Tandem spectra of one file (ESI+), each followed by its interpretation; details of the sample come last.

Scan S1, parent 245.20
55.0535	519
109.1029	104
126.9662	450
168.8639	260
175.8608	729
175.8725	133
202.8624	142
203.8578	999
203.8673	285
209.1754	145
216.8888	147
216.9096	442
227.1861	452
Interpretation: Likely inorganic or metal-containing ion. A better scan would help confirm this. RT = 922 s

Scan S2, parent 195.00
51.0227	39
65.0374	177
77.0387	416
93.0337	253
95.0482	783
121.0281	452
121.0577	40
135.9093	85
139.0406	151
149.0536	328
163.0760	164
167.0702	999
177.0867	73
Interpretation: Unknown. RT = 921 s

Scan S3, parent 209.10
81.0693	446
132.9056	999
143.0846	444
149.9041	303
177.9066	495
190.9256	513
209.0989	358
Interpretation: Likely inorganic or metal-containing ion. A better scan would help confirm this. RT = 922 s

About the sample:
Acquired on: ABI Sciex 5600 TripleTOF
Preparation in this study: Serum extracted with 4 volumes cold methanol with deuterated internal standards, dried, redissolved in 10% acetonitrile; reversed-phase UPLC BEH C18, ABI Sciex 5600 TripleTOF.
Run type: standard
Run details: material: Blood (serum); chromatography: Reversed phase; ACQUITY UPLC BEH C18 (100 x 2.1mm,1.7um)
Title: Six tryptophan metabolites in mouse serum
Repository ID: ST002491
